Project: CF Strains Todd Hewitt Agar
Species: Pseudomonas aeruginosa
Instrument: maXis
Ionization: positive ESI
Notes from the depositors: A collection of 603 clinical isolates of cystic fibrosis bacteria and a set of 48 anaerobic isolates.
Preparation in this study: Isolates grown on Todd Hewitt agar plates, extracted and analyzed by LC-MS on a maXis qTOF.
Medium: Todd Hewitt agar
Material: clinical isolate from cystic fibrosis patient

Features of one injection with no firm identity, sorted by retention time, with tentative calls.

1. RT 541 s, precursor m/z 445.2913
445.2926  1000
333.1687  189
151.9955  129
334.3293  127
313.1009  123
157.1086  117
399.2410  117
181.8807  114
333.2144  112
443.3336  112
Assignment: Tentative composition C25H42NaO5+. This ion alone may not settle the call.

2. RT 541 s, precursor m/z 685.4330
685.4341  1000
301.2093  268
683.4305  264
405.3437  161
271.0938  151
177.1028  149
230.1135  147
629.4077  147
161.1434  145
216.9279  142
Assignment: Composition C42H63NaO4P+; not identified further. This ion alone may not settle the call.

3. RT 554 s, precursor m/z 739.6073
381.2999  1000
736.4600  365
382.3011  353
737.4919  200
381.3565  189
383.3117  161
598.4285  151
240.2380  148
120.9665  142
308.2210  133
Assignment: Composition C42H84NaO8+; not identified further. A better scan would help confirm this. Some main peaks are unassigned, so the spectrum may be mixed.

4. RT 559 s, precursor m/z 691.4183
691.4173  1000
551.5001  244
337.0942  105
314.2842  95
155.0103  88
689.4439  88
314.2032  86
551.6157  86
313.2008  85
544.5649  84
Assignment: Tentative composition C40H60NaO8+. This ion alone may not settle the call.

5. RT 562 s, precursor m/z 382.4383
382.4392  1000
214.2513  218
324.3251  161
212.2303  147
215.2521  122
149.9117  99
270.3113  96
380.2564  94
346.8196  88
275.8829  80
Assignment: Tentative composition C26H56N+. A better scan would help confirm this.

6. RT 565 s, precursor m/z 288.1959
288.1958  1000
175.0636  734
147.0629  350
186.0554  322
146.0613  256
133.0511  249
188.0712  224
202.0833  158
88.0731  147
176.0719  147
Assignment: Composition C18H26NO2+; not identified further.

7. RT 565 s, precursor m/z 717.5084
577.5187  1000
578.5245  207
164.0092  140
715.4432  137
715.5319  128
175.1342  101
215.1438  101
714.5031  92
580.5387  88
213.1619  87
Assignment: Tentative composition C39H74O9P+. A better scan would help confirm this.
Assigned peaks: m/z 213.1619 C16H21+ | m/z 215.1438 C15H19O+ | m/z 577.5187 C37H69O4+
Chance of each structure for C39H73O9P [M+H]+: Phosphatidyl ethanol, CCCCCCC=CCCCCCCCC(=O)OC(COC(=O)CCCCCCCC=CCCCCCCCC)COP(=O)(O)OCCO: 24% | CCCCCCC=CCCCCCCCCCC(=O)OC(COC(=O)CCCCCCCC=CCCCCCC)COP(=O)(O)OCCO: 18% | something else: 58%

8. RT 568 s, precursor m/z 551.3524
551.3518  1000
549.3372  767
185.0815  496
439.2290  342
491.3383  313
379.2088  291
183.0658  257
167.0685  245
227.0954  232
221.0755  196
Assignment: Ion C29H52NaO8+, likely [M+Na]+ of C29H52O8; structure open. A better scan would help confirm this.
Assigned peaks: m/z 183.0658 C9H11O4+ | m/z 185.0815 C9H13O4+ | m/z 379.2088 C19H32NaO6+ | m/z 439.2290 C21H36NaO8+ | m/z 491.3383 C29H47O6+ (H5NaO2 lost) | m/z 551.3518 C29H52NaO8+ precursor

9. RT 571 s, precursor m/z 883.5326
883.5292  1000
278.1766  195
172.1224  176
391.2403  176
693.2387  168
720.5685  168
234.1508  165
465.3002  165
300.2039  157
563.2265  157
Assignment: Tentative composition C45H81NaO13P+. This ion alone may not settle the call.
Assigned peaks: m/z 465.3002 C30H41O4+ | m/z 563.2265 C25H40O12P+ | m/z 883.5292 C45H81NaO13P+ precursor

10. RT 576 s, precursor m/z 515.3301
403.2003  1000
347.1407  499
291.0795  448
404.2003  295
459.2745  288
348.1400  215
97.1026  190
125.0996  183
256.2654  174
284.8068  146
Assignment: Tentative composition C31H48O4P+. A better scan would help confirm this.

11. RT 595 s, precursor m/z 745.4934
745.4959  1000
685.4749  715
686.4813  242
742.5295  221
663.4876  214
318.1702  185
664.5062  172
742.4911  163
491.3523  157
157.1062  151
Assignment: Tentative composition C38H75NaO10P+. A better scan would help confirm this.

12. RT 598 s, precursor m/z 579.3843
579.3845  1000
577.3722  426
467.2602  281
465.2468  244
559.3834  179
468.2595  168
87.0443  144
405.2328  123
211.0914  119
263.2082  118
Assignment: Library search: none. No formula scored well. By mass alone: 87.0443 C4H7O2+.

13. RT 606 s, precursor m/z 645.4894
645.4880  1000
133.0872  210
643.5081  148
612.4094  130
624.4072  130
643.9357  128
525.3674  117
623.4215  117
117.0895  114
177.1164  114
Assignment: Tentative composition C34H70NaO9+. This ion alone may not settle the call.

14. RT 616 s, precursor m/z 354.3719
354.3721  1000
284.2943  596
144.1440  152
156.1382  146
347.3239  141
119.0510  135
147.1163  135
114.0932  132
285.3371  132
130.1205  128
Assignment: Ion C23H48NO+, likely [M+H]+ of C23H47NO; structure open.

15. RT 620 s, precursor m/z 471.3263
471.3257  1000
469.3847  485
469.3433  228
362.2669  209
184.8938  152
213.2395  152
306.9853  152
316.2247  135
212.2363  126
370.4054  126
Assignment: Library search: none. No formula scored well.

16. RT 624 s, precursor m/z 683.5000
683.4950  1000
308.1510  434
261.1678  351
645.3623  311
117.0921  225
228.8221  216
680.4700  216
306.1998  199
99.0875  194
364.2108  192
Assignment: Tentative composition C39H72O7P+. This ion alone may not settle the call.

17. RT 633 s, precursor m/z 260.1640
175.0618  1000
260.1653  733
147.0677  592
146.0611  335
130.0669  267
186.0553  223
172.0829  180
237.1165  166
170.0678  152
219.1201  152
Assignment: Likely 2-heptyl-3-hydroxy-4(1H)-Quinolone, CCCCCCCc1nc2ccccc2c(O)c1O or a close isomer (C16H21NO2, [M+H]+). Some main peaks are unassigned, so the spectrum may be mixed.

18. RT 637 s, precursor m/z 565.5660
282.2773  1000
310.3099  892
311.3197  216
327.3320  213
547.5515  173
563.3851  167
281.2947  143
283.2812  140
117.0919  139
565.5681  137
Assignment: Tentative composition C36H73N2O2+.
Assigned peaks: m/z 117.0919 C6H13O2+ | m/z 281.2947 C18H37N2+ | m/z 282.2773 C18H36NO+ | m/z 310.3099 C20H40NO+ | m/z 547.5515 C36H71N2O+ (H2O lost) | m/z 565.5681 C36H73N2O2+ precursor
Chance of each structure for C36H72N2O2 [M+H]+: N-[2-(hexadecanoylamino)ethyl]octadecanamide, CCCCCCCCCCCCCCCCCC(=O)NCCNC(=O)CCCCCCCCCCCCCCC: 19% | N-[4-(hexadecanoylamino)butyl]hexadecanamide, CCCCCCCCCCCCCCCC(=O)NCCCCNC(=O)CCCCCCCCCCCCCCC: 12% | something else: 69%

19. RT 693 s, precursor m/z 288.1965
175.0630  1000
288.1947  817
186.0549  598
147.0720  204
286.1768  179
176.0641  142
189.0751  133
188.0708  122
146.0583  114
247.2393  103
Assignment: Composition C18H26NO2+; not identified further.

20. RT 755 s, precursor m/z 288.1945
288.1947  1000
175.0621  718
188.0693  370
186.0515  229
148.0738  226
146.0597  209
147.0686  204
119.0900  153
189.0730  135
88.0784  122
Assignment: Tentative composition C18H26NO2+.
